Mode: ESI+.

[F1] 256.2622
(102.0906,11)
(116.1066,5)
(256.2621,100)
Likely formula C16H33NO ([M+H]+, ion C16H34NO+). Class: Fatty Acyls. Retention 567 s.
Fragment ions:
102.0906 C5H12NO+ (C11H22 lost)
116.1066 C6H14NO+ (C10H20 lost)
256.2621 C16H34NO+ (precursor)
Ranked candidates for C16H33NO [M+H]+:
N-methylpentadecanamide, CCCCCCCCCCCCCCC(=O)NC 0.13
N,N-dimethyltetradecanamide, CCCCCCCCCCCCCC(=O)N(C)C 0.11
something else 0.76

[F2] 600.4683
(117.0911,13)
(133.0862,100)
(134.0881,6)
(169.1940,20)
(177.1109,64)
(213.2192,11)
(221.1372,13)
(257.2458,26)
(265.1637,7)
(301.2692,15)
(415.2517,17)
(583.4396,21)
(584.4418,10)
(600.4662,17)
[M+NH4]+ of C30H62O10; a weak lead is Polidocanol, CCCCCCCCCCCCOCCOCCOCCOCCOCCOCCOCCOCCOCCO or something close to it. Class: Organooxygen compounds. Retention 519 s.
Fragment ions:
117.0911 C6H13O2+
169.1940 C12H25+
213.2192 C14H29O+
257.2458 C16H33O2+
265.1637 C12H25O6+
415.2517 C18H39O10+ (C12H27N lost)
583.4396 C30H63O10+ (NH3 lost)
600.4662 C30H66NO10+ (precursor)
Ranked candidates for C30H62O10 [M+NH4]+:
Polidocanol, CCCCCCCCCCCCOCCOCCOCCOCCOCCOCCOCCOCCOCCO 0.58
something else 0.42

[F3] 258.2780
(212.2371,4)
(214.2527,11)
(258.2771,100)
Ion formula C16H36NO+; adduct and structure open. Class: Organonitrogen compounds. Retention 397 s.
Fragment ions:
212.2371 C14H30N+ (C2H6O lost)
214.2527 C14H32N+ (C2H4O lost)
258.2771 C16H36NO+ (precursor)

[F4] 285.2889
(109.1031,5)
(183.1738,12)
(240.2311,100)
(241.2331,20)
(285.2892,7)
[M+H]+ of C17H36N2O; probably N-[3-(Dimethylamino)propyl]dodecanamide, CCCCCCCCCCCC(=O)NCCCN(C)C or a near isomer. Class: Fatty Acyls. Retention 382 s.
Fragment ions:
183.1738 C12H23O+ (C5H14N2 lost)
240.2311 C15H30NO+ (C2H7N lost)
285.2892 C17H37N2O+ (precursor)
Ranked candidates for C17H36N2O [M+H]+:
N-[3-(Dimethylamino)propyl]dodecanamide, CCCCCCCCCCCC(=O)NCCCN(C)C 0.90
something else 0.10

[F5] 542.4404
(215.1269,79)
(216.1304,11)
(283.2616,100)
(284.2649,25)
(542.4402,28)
Tentative composition C31H60NO6+. Retention 535 s.
Fragment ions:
215.1269 C11H19O4+
283.2616 C18H35O2+
542.4402 C31H60NO6+ (precursor)
Ranked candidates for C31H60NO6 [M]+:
CCCCCCCCCCCCCCCC(=O)OCC[N+](C)(C)CCOC(=O)CCCCCCCC(=O)O (in silico) 0.15
something else 0.85

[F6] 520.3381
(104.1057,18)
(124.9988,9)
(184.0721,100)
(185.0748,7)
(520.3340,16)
Likely formula C26H50NO7P ([M+H]+, ion C26H51NO7P+). Class: Glycerophospholipids. Retention 453 s.
Fragment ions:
104.1057 C5H14NO+
124.9988 C2H6O4P+
184.0721 C5H15NO4P+
520.3340 C26H51NO7P+ (precursor)

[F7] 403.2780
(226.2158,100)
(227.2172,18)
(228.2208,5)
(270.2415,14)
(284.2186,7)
Tentative composition C20H39N2O6+. Class: Carboxylic acids and derivatives. Retention 364 s.
Fragment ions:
226.2158 C14H28NO+ (C6H11NO5 lost)
270.2415 C16H32NO2+ (C4H7NO4 lost)
284.2186 C16H30NO3+ (C4H9NO3 lost)
Ranked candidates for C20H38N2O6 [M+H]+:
CCCCCCCCCCCC(=O)N(CCO)CCN(CC(=O)O)CC(=O)O 0.28
CCCCCCCCCCCC(=O)NCCN(CCOCC(=O)O)CC(=O)O 0.10
something else 0.62

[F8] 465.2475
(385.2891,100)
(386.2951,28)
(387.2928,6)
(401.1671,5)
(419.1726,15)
[M+Na]+ of C20H42O8S; a weak lead is CCCCCCCCCCCCOCCOCCOCCOCCOS(=O)(=O)O or something close to it. Retention 474 s.
Fragment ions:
385.2891 C20H42NaO5+ (SO3 lost)
Ranked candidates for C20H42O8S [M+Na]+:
CCCCCCCCCCCCOCCOCCOCCOCCOS(=O)(=O)O 0.66
something else 0.34

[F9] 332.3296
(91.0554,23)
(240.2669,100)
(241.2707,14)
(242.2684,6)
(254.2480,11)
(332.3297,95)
[M]+ of C23H42N; a weak lead is dodecyl-[(4-ethylphenyl)methyl]-dimethylazanium, CCCCCCCCCCCC[N+](C)(C)Cc1ccc(CC)cc1 or something close to it. This scan alone may not settle the call. Retention 505 s.
Fragment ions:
91.0554 C7H7+
240.2669 C16H34N+ (C7H8 lost)
332.3297 C23H42N+ (precursor)
Ranked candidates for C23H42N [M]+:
dodecyl-[(4-ethylphenyl)methyl]-dimethylazanium, CCCCCCCCCCCC[N+](C)(C)Cc1ccc(CC)cc1 0.53
something else 0.47

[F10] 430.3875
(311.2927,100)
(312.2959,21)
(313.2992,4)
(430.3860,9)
[M]+ of C25H52NO4; a weak lead is bis(2-hydroxyethyl)-methyl-(2-octadecanoyloxyethyl)azanium, CCCCCCCCCCCCCCCCCC(=O)OCC[N+](C)(CCO)CCO or something close to it. Retention 536 s.
Fragment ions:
311.2927 C20H39O2+ (C5H13NO2 lost)
430.3860 C25H52NO4+ (precursor)
Ranked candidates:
bis(2-hydroxyethyl)-methyl-(2-octadecanoyloxyethyl)azanium, CCCCCCCCCCCCCCCCCC(=O)OCC[N+](C)(CCO)CCO as [M]+ 0.62
2-(2-prop-2-enoxyethoxy)ethyl octadecanoate, C=CCOCCOCCOC(=O)CCCCCCCCCCCCCCCCC as [M+NH4]+ 0.04
2-[2-[2-(methylamino)ethoxy]ethoxy]ethyl octadecanoate, CCCCCCCCCCCCCCCCCC(=O)OCCOCCOCCNC as [M+H]+ 0.03
something else 0.31

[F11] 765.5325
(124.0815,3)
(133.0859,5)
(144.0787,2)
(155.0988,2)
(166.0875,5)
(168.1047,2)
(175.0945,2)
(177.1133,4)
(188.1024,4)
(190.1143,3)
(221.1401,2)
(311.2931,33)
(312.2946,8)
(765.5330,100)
Tentative composition C38H78NaO13+. This ion alone may not settle the call. Retention 569 s.
Fragment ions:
175.0945 C8H15O4+
311.2931 C20H39O2+
765.5330 C38H78NaO13+ (precursor)

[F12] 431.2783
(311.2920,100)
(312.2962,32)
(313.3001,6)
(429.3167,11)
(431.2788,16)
Tentative composition C26H39O5+. This scan alone may not settle the call. Retention 538 s.

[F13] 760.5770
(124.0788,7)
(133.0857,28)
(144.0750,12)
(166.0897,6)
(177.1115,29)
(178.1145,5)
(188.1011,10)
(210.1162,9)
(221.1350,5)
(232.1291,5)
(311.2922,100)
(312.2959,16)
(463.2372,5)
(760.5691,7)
Likely formula C38H78O13 ([M+NH4]+, ion C38H82NO13+). This scan alone may not settle the call. Retention 569 s.
Fragment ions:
311.2922 C20H39O2+
463.2372 C18H39O13+
760.5691 C38H82NO13+ (precursor)
Ranked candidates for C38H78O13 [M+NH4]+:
CCCCCCCCCCCCCCOCCOCCOCCOCCOCCOCCOCCOCCOCCOCCOCCOCCO 0.28
something else 0.72

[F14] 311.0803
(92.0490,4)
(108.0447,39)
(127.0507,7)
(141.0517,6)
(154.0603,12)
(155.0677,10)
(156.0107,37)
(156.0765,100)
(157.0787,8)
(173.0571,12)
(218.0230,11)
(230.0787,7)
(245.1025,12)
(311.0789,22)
Likely Sulfadimethoxine, COc1cc(NS(=O)(=O)c2ccc(N)cc2)nc(OC)n1 (C12H14N4O4S, [M+H]+). Class: Benzene and substituted derivatives. Retention 286 s.
Fragment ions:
92.0490 C6H6N+ (*c1ccc(N)cc1)
108.0447 C6H6NO+
127.0507 C5H7N2O2+ (C7H8N2O2S lost)
154.0603 C6H8N3O2+ (*Nc1cc(OC)nc(OC)n1)
156.0107 C6H6NO2S+ (*S(=O)(=O)c1ccc(N)cc1)
156.0765 C6H10N3O2+ (*Nc1cc(OC)nc(OC)n1)
173.0571 C6H9N2O4+ (C6H6N2S lost)
218.0230 C6H8N3O4S+ (*S(=O)(=O)Nc1cc(OC)nc(OC)n1)
245.1025 C12H13N4O2+ (H2O2S lost)
311.0789 C12H15N4O4S+ (precursor)
Ranked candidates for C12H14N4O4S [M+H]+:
Sulfadimethoxine, COc1cc(NS(=O)(=O)c2ccc(N)cc2)nc(OC)n1 0.78
sulphamoprine, COc1cc(OC)nc(NS(=O)(=O)c2ccc(N)cc2)n1 0.09
Sulfadoxine, COc1ncnc(NS(=O)(=O)c2ccc(N)cc2)c1OC 0.05
something else 0.08

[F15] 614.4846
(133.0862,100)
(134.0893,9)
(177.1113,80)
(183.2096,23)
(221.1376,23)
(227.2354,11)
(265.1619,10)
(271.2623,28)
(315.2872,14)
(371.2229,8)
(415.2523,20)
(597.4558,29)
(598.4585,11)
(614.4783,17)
[M+NH4]+ of C31H64O10; a weak lead is CCCCCCCCCCCCCOCCOCCOCCOCCOCCOCCOCCOCCOCCO or something close to it. Class: Organooxygen compounds. Retention 547 s.
Fragment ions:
183.2096 C13H27+
227.2354 C15H31O+
265.1619 C12H25O6+
271.2623 C17H35O2+
315.2872 C19H39O3+
371.2229 C16H35O9+
415.2523 C18H39O10+ (C13H29N lost)
597.4558 C31H65O10+ (NH3 lost)
614.4783 C31H68NO10+ (precursor)
Ranked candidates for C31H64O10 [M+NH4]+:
CCCCCCCCCCCCCOCCOCCOCCOCCOCCOCCOCCOCCOCCO 0.37
CC(C)CCCCCCCCCCOCCOCCOCCOCCOCCOCCOCCOCCOCCO 0.06
CCCCCCCCCCC(C)COCCOCCOCCOCCOCCOCCOCCOCCOCCO 0.04
something else 0.53

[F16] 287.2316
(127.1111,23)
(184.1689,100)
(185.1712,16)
Likely carboxymethyl-dimethyl-[3-(octanoylamino)propyl]azanium, CCCCCCCC(=O)NCCC[N+](C)(C)CC(=O)[O-] (C15H30N2O3, [M+H]+). Retention 269 s.
Fragment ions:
127.1111 C8H15O+ (*C(=O)CCCCCCC)
184.1689 C11H22NO+ (*CCCNC(=O)CCCCCCC)
Ranked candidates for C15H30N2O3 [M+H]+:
carboxymethyl-dimethyl-[3-(octanoylamino)propyl]azanium, CCCCCCCC(=O)NCCC[N+](C)(C)CC(=O)[O-] 0.82
something else 0.18

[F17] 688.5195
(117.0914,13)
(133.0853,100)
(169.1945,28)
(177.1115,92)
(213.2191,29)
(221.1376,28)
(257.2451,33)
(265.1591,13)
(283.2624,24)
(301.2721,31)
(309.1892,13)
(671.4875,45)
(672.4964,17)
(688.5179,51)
[M+NH4]+ of C34H70O12; a weak lead is CCCCCCCCCCCCOCCOCCOCCOCCOCCOCCOCCOCCOCCOCCOCCO or something close to it. Class: Organooxygen compounds. Retention 516 s.
Fragment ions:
117.0914 C6H13O2+
169.1945 C12H25+
213.2191 C14H29O+
257.2451 C16H33O2+
265.1591 C19H21O+
283.2624 C18H35O2+
301.2721 C18H37O3+
309.1892 C14H29O7+
671.4875 C34H71O12+ (NH3 lost)
672.4964 C33H70NO12+ (CH4 lost)
688.5179 C34H74NO12+ (precursor)
Ranked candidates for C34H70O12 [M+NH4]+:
CCCCCCCCCCCCOCCOCCOCCOCCOCCOCCOCCOCCOCCOCCOCCO 0.60
something else 0.40

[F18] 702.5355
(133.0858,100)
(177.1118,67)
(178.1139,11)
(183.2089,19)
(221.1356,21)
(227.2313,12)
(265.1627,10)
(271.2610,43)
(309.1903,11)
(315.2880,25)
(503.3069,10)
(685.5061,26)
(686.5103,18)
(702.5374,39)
Likely formula C35H72O12 ([M+NH4]+, ion C35H76NO12+). Class: Organooxygen compounds. Retention 544 s.
Fragment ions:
183.2089 C13H27+
265.1627 C12H25O6+
271.2610 C17H35O2+
309.1903 C14H29O7+
315.2880 C19H39O3+
503.3069 C22H47O12+ (C13H29N lost)
685.5061 C35H73O12+ (NH3 lost)
686.5103 C34H72NO12+ (CH4 lost)
702.5374 C35H76NO12+ (precursor)
Ranked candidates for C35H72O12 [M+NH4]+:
CCCCCCCCCCCCCOCCOCCOCCOCCOCCOCCOCCOCCOCCOCCOCCO 0.32
CC(C)CCCCCCCCCCOCCOCCOCCOCCOCCOCCOCCOCCOCCOCCOCCO 0.04
something else 0.64

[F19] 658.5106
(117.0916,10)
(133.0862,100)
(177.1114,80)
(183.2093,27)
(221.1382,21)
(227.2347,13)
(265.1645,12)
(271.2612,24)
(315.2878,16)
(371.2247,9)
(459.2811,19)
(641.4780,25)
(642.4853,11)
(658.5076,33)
[M+NH4]+ of C33H68O11; a weak lead is C13-Alcohol-10-ethoxylate, CCCCCCCCCCCCCOCCOCCOCCOCCOCCOCCOCCOCCOCCOCCO or something close to it. Class: Organooxygen compounds. Retention 545 s.
Fragment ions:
117.0916 C6H13O2+
183.2093 C13H27+
227.2347 C15H31O+
265.1645 C12H25O6+
271.2612 C17H35O2+
315.2878 C19H39O3+
371.2247 C16H35O9+
459.2811 C20H43O11+ (C13H29N lost)
641.4780 C33H69O11+ (NH3 lost)
642.4853 C32H68NO11+ (CH4 lost)
658.5076 C33H72NO11+ (precursor)
Ranked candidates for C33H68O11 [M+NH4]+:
C13-Alcohol-10-ethoxylate, CCCCCCCCCCCCCOCCOCCOCCOCCOCCOCCOCCOCCOCCOCCO 0.41
CC(C)CCCCCCCCCCOCCOCCOCCOCCOCCOCCOCCOCCOCCOCCO 0.04
something else 0.55

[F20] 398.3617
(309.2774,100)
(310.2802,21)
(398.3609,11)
[M]+ of C24H48NO3; a weak lead is CCCCCCCCC=CCCCCCCCC(=O)OCC[N+](C)(C)CCO or something close to it. Class: Fatty Acyls. Retention 512 s.
Fragment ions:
309.2774 C20H37O2+ (C4H11NO lost)
398.3609 C24H48NO3+ (precursor)
Ranked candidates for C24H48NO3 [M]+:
CCCCCCCCC=CCCCCCCCC(=O)OCC[N+](C)(C)CCO 0.58
something else 0.42

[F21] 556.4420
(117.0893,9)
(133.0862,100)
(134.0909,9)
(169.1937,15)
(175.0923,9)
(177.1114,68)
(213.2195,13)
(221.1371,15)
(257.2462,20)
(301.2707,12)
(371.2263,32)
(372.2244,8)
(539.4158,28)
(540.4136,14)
[M+NH4]+ of C28H58O9; a weak lead is Octaethylene glycol monododecyl ether, CCCCCCCCCCCCOCCOCCOCCOCCOCCOCCOCCOCCO or something close to it. Class: Organooxygen compounds. Retention 521 s.
Fragment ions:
117.0893 C6H13O2+
169.1937 C12H25+
213.2195 C14H29O+
257.2462 C16H33O2+
301.2707 C18H37O3+
371.2263 C16H35O9+ (C12H27N lost)
372.2244 C15H34NO9+ (C13H28 lost)
539.4158 C28H59O9+ (NH3 lost)
540.4136 C27H58NO9+ (CH4 lost)
Ranked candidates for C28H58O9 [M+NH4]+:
Octaethylene glycol monododecyl ether, CCCCCCCCCCCCOCCOCCOCCOCCOCCOCCOCCOCCO 0.60
something else 0.40

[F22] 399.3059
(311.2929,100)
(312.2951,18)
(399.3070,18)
[M+Na]+ of C21H44O5; a weak lead is 2-[2-[2-(2-tridecan-7-yloxyethoxy)ethoxy]ethoxy]ethanol, CCCCCCC(CCCCCC)OCCOCCOCCOCCO or something close to it. Class: Organooxygen compounds. This ion alone may not settle the call. Retention 543 s.
Fragment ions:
311.2929 C20H39O2+ (CH5NaO3 lost)
399.3070 C21H44NaO5+ (precursor)

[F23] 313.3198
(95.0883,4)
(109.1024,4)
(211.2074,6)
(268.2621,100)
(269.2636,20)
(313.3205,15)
[M+H]+ of C19H40N2O; probably N-[3-(dimethylamino)propyl]tetradecanamide, CCCCCCCCCCCCCC(=O)NCCCN(C)C or a near isomer. Class: Fatty Acyls. Retention 430 s.
Fragment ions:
211.2074 C14H27O+ (C5H14N2 lost)
268.2621 C17H34NO+ (C2H7N lost)
313.3205 C19H41N2O+ (precursor)
Ranked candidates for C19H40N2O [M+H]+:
N-[3-(dimethylamino)propyl]tetradecanamide, CCCCCCCCCCCCCC(=O)NCCCN(C)C 0.81
something else 0.19

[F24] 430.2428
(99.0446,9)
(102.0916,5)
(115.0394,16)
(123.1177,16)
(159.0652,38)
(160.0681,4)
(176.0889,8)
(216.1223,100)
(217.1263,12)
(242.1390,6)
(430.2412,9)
Likely COC(=O)CCC(=O)OCCN1C(C)(C)CC(OC(=O)CCC(=O)OC)CC1(C)C (C21H35NO8, [M+H]+). Class: Carboxylic acids and derivatives. Retention 249 s.
Fragment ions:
99.0446 C5H7O2+
102.0916 C5H12NO+
115.0394 C5H7O3+ (*C(=O)CCC(=O)OC)
123.1177 C9H15+
159.0652 C7H11O4+ (*CCOC(=O)CCC(=O)OC)
216.1223 C10H18NO4+
242.1390 C12H20NO4+ (C9H16O4 lost)
430.2412 C21H36NO8+ (precursor)
Ranked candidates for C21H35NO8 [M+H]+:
COC(=O)CCC(=O)OCCN1C(C)(C)CC(OC(=O)CCC(=O)OC)CC1(C)C 0.78
something else 0.22

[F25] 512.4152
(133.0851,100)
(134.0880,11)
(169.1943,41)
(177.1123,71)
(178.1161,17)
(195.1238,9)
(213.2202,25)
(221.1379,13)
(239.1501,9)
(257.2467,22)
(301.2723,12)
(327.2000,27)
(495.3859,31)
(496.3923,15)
[M+NH4]+ of C26H54O8; a weak lead is Dodecylheptaglycol, CCCCCCCCCCCCOCCOCCOCCOCCOCCOCCOCCO or something close to it. Class: Organooxygen compounds. Retention 522 s.
Fragment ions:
169.1943 C12H25+
195.1238 C8H19O5+
213.2202 C14H29O+
239.1501 C10H23O6+
257.2467 C16H33O2+
327.2000 C14H31O8+ (C12H27N lost)
495.3859 C26H55O8+ (NH3 lost)
Ranked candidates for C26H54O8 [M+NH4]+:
Dodecylheptaglycol, CCCCCCCCCCCCOCCOCCOCCOCCOCCOCCOCCO 0.64
something else 0.36

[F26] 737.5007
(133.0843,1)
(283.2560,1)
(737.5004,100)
[M+Na]+ of C36H74O13; a weak lead is CCCCCCCCCCCCOCCOCCOCCOCCOCCOCCOCCOCCOCCOCCOCCOCCO or something close to it. This scan alone may not settle the call. Retention 515 s.
Ranked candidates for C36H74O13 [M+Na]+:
CCCCCCCCCCCCOCCOCCOCCOCCOCCOCCOCCOCCOCCOCCOCCOCCO 0.63
something else 0.37

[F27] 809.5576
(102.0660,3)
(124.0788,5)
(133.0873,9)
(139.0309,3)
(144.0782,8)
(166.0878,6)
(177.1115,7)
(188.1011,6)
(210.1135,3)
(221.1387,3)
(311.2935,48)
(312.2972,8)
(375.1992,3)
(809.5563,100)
Tentative composition C42H81O14+. Retention 565 s.
Fragment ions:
311.2935 C20H39O2+
809.5563 C42H81O14+ (precursor)
Ranked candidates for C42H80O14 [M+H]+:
CCCCCCCCCCCCCCCCCC(=O)OCCOCCOCCOCCOCCOCCOCCOCCOCCOC(=O)CCCCC(=O)O 0.43
something else 0.57

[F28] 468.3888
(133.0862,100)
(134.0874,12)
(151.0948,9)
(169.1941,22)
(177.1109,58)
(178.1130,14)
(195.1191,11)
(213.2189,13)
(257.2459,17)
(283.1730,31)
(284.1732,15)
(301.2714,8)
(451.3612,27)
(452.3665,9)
[M+NH4]+ of C24H50O7; a weak lead is Hexaethylene glycol monododecyl ether, CCCCCCCCCCCCOCCOCCOCCOCCOCCOCCO or something close to it. Class: Organooxygen compounds. Retention 524 s.
Fragment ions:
151.0948 C6H15O4+
169.1941 C12H25+
213.2189 C14H29O+
257.2459 C16H33O2+
283.1730 C12H27O7+ (C12H27N lost)
284.1732 C11H26NO7+ (C13H28 lost)
451.3612 C24H51O7+ (NH3 lost)
Ranked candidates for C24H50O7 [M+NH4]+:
Hexaethylene glycol monododecyl ether, CCCCCCCCCCCCOCCOCCOCCOCCOCCOCCO 0.53
something else 0.47

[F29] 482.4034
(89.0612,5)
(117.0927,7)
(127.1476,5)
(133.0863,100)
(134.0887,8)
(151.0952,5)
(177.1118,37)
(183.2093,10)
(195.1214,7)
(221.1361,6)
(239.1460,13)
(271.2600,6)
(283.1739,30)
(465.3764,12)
Likely formula C25H52O7 ([M+NH4]+, ion C25H56NO7+). Retention 553 s.
Fragment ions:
117.0927 C6H13O2+
127.1476 C9H19+
151.0952 C6H15O4+
183.2093 C13H27+
195.1214 C8H19O5+
239.1460 C10H23O6+
283.1739 C12H27O7+ (C13H29N lost)
465.3764 C25H53O7+ (NH3 lost)
Ranked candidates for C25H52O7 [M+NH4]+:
CCCCCCCCCCCCCOCCOCCOCCOCCOCCOCCO 0.24
CCCCCCCCCCCC(C)OCCOCCOCCOCCOCCOCCO (in silico) 0.08
something else 0.68

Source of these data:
Source given for the study: Homo sapiens
Instrument: maXis
Sample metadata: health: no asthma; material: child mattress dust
Title: Mattress Dust
Tags: asthma
Repository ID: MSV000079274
